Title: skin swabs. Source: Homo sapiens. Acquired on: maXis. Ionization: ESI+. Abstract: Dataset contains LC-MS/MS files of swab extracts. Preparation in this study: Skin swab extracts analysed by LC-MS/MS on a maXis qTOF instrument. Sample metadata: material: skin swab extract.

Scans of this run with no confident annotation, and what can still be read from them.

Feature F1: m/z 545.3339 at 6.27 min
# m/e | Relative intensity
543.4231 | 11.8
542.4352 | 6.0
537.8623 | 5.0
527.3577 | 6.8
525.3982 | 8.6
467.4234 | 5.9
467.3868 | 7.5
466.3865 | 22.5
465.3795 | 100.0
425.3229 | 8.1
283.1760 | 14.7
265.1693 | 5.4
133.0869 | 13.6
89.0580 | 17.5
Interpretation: [M+H]+ of C25H52O10S; a weak lead is CCCCCCCCCCCCCOCCOCCOCCOCCOCCOCCOS(=O)(=O)O or something close to it. Class: Organic sulfuric acids and derivatives. A better scan would help confirm this. (p = 0.57).
Fragment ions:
m/z 465.3795 C25H53O7+ (SO3 lost)
m/z 283.1760 C12H27O7+
m/z 133.0869 C6H13O3+
m/z 89.0580 C4H9O2+
Possible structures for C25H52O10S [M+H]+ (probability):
CCCCCCCCCCCCCOCCOCCOCCOCCOCCOCCOS(=O)(=O)O, p=57%
none of these, p=43%

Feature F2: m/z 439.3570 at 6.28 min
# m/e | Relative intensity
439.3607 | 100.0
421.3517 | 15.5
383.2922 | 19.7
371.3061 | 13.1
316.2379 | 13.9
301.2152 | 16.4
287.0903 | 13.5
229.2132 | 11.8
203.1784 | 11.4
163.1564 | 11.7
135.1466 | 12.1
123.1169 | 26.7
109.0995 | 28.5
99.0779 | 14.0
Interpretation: Tentative composition C30H47O2+.

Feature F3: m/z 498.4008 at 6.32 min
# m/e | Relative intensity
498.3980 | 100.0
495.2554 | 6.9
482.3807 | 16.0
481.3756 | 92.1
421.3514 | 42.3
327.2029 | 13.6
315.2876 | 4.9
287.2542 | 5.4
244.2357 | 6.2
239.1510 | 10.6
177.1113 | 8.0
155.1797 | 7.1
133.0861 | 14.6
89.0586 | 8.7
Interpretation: Losses from the precursor: NH3 to 481.3756. Fragments with one fitting formula: 155.1797 C11H23+, 89.0586 C4H9O2+.

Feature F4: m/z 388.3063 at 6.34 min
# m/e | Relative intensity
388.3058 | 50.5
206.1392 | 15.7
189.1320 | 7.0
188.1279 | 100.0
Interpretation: Formula candidates: C21H42NO5+ (81% of fragment height). Assuming C21H42NO5+: fragment formulas: 206.1392 C9H20NO4+, 188.1279 C9H18NO3+.

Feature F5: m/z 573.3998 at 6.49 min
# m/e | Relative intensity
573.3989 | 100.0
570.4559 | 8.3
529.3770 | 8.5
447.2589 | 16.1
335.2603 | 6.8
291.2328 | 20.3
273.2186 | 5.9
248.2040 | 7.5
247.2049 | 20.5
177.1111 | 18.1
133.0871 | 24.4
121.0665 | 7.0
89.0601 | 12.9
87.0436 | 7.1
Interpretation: C31H57O9+; most likely C31H56O9 as [M+H]+. No structure assigned. (p = 0.79).
Fragment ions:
m/z 573.3989 precursor
m/z 529.3770 C29H53O8+ (C2H4O lost)
m/z 447.2589 C22H39O9+
m/z 335.2603 C21H35O3+
m/z 291.2328 C19H31O2+
m/z 273.2186 C19H29O+
m/z 247.2049 C17H27O+
m/z 121.0665 C8H9O+
m/z 87.0436 C4H7O2+
Possible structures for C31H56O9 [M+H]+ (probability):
CCCCCCC(C)(C)c1ccc(OCCOCCOCCOCCOCCOCCOCCOCCO)cc1, p=18%
CCCCCCCCCc1ccc(OCCOCCOCCOCCOCCOCCOCCOCCO)cc1, p=15%
none of these, p=67%

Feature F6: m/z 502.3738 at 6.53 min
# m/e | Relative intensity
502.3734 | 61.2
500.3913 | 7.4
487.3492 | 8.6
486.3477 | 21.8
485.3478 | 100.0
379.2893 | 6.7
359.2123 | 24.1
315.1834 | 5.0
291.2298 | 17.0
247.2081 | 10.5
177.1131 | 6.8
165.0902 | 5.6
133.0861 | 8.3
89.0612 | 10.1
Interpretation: Tentative composition C27H52NO7+. A better scan would help confirm this. (p = 0.87).
Fragment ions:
m/z 502.3734 precursor
m/z 486.3477 C26H48NO7+ (CH4 lost)
m/z 485.3478 C27H49O7+ (NH3 lost)
m/z 315.1834 C16H27O6+
m/z 247.2081 C17H27O+
m/z 165.0902 C10H13O2+

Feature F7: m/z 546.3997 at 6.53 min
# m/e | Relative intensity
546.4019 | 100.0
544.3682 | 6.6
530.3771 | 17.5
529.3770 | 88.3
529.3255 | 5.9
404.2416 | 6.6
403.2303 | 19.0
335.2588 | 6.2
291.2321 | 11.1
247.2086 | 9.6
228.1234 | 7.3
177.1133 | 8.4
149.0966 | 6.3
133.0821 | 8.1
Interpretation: C29H56NO8+; most likely C29H52O8 as [M+NH4]+. No structure assigned. Class: Benzene and substituted derivatives. A better scan would help confirm this. (p = 0.92).
Fragment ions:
m/z 546.4019 precursor
m/z 529.3770 C29H53O8+ (NH3 lost)
m/z 403.2303 C20H35O8+
m/z 291.2321 C19H31O2+
m/z 228.1234 C11H18NO4+
m/z 149.0966 C10H13O+
Possible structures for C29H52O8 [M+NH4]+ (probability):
CCCCCCC(C)(C)c1ccc(OCCOCCOCCOCCOCCOCCOCCO)cc1, p=37%
CCCCCCCCCc1ccc(OCCOCCOCCOCCOCCOCCOCCO)cc1, p=8%
CCCCCC(C)(CC)c1ccc(OCCOCCOCCOCCOCCOCCOCCO)cc1, p=3%
none of these, p=52%

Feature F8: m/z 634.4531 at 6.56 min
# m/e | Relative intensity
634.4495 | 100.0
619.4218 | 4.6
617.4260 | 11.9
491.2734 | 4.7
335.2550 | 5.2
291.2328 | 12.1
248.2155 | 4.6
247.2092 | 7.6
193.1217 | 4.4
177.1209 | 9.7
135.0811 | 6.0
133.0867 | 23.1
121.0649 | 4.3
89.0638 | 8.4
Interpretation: [M+NH4]+ of C33H60O10, probably Nonoxynol-9, CCCCCCCCCc1ccc(OCCOCCOCCOCCOCCOCCOCCOCCOCCO)cc1. (p = 0.78).
Fragment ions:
m/z 634.4495 precursor
m/z 617.4260 C33H61O10+ (NH3 lost)
m/z 335.2550 C21H35O3+ (piece *CCOCCOCCOc1ccc(CCCCCCCCC)cc1)
m/z 291.2328 C19H31O2+ (piece *CCOCCOc1ccc(CCCCCCCCC)cc1)
m/z 193.1217 C12H17O2+
m/z 135.0811 C9H11O+
m/z 133.0867 C6H13O3+ (piece *CCOCCOCCO)
m/z 121.0649 C8H9O+
Possible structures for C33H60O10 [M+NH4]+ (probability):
Nonoxynol-9, CCCCCCCCCc1ccc(OCCOCCOCCOCCOCCOCCOCCOCCOCCO)cc1, p=78%
CCC(C)CCC(CC)c1ccc(OCCOCCOCCOCCOCCOCCOCCOCCOCCO)cc1, p=4%
CCCCCCCCCc1ccccc1OCCOCCOCCOCCOCCOCCOCCOCCOCCO, p=4%
CCC(C)CC(C)(CC)c1ccc(OCCOCCOCCOCCOCCOCCOCCOCCOCCO)cc1, p=4%
none of these, p=10%

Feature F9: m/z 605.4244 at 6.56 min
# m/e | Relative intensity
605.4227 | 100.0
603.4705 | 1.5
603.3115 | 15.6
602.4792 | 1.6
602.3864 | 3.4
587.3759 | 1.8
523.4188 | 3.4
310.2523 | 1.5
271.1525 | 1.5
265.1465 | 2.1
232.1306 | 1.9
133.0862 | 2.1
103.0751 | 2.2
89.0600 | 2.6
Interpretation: Tentative composition C30H62NaO10+. This ion alone may not settle the call.

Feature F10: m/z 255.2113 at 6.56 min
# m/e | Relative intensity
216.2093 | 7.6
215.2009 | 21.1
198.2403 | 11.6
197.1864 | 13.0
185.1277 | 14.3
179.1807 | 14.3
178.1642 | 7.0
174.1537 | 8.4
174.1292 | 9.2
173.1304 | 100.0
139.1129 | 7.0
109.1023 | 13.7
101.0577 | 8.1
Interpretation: Composition C19H27+; not identified further. A better scan would help confirm this. (p = 0.98).
Fragment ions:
m/z 179.1807 C13H23+ (C6H4 lost)
m/z 173.1304 C13H17+ (C6H10 lost)
m/z 109.1023 C8H13+
Possible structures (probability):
C=C1CCCC2(C)c3ccc(C(C)C)cc3CCC12 as [M+H]+, p=30%
18-Norabieta-8,11,13-trien-4-ol, CC(C)c1ccc2c(c1)CCC1C(C)(O)CCCC21C as [M+H-H2O]+, p=25%
C=C1CCC(C)C2c3ccc(C(C)C)cc3CCC12 as [M+H]+, p=5%
CC1=CCC2(C)c3ccc(C(C)C)cc3CCC2C1 as [M+H]+, p=5%
none of these, p=35%

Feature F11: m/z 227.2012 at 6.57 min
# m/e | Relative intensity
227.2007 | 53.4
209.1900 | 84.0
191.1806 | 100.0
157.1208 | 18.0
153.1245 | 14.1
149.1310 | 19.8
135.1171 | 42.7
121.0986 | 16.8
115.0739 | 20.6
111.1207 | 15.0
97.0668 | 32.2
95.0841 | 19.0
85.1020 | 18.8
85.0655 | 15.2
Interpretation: [M+H]+ of C14H26O2; a weak lead is delta-Tetradecalactone, CCCCCCCCCC1CCCC(=O)O1 or something close to it. (p = 0.51).
Fragment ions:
m/z 227.2007 precursor
m/z 209.1900 C14H25O+ (H2O lost)
m/z 191.1806 C14H23+ (2 H2O lost)
m/z 157.1208 C9H17O2+ (C5H10 lost)
m/z 149.1310 C11H17+ (C3H10O2 lost)
m/z 115.0739 C6H11O2+
m/z 95.0841 C7H11+
m/z 85.1020 C6H13+
m/z 85.0655 C5H9O+
Possible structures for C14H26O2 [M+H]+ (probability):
delta-Tetradecalactone, CCCCCCCCCC1CCCC(=O)O1, p=36%
gamma-Tetradecalactone, CCCCCCCCCCC1CCC(=O)O1, p=7%
8-heptyloxocan-2-one, CCCCCCCC1CCCCCC(=O)O1, p=4%
none of these, p=53%

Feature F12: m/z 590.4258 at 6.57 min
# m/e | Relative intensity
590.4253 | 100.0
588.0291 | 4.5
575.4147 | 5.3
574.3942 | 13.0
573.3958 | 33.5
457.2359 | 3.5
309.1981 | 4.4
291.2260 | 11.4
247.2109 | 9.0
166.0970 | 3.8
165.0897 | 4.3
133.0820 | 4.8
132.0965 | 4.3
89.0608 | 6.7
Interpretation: Tentative composition C31H60NO9+. (p = 0.74).
Fragment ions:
m/z 590.4253 precursor
m/z 574.3942 C30H56NO9+ (CH4 lost)
m/z 573.3958 C31H57O9+ (NH3 lost)
m/z 165.0897 C10H13O2+

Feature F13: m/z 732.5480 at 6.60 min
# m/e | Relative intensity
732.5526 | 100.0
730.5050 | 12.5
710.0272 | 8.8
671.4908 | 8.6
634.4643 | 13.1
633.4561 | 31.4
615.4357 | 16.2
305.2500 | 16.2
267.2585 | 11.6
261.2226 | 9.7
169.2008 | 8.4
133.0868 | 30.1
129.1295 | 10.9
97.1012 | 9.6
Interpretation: Tentative composition C36H78NO13+. A better scan would help confirm this. (p = 0.72).
Fragment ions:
m/z 732.5526 precursor
m/z 671.4908 C34H71O12+ (C2H7NO lost)
m/z 633.4561 C34H65O10+ (C2H13NO3 lost)
m/z 615.4357 C30H63O12+
m/z 305.2500 C20H33O2+
m/z 261.2226 C18H29O+
m/z 133.0868 C6H13O3+
m/z 97.1012 C7H13+

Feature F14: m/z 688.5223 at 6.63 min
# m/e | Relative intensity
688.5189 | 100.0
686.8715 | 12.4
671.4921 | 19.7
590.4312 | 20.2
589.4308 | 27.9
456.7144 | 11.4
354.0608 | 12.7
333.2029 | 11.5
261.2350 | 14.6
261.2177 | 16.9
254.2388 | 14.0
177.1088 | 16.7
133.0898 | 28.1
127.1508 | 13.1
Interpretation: Composition C34H74NO12+; not identified further. A better scan would help confirm this.

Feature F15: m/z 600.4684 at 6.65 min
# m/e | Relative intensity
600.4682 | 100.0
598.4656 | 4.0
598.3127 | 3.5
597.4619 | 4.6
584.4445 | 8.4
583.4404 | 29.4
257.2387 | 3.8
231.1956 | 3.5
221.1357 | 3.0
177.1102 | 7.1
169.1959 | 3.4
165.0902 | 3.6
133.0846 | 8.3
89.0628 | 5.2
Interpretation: [M+NH4]+ of C30H62O10; a weak lead is Polidocanol, CCCCCCCCCCCCOCCOCCOCCOCCOCCOCCOCCOCCOCCO or something close to it. (p = 0.62).
Fragment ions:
m/z 600.4682 precursor
m/z 583.4404 C30H63O10+ (NH3 lost)
m/z 231.1956 C13H27O3+
m/z 221.1357 C10H21O5+
m/z 177.1102 C8H17O4+
m/z 169.1959 C12H25+
m/z 165.0902 C10H13O2+
m/z 133.0846 C6H13O3+
Possible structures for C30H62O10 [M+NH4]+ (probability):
Polidocanol, CCCCCCCCCCCCOCCOCCOCCOCCOCCOCCOCCOCCOCCO, p=62%
none of these, p=38%
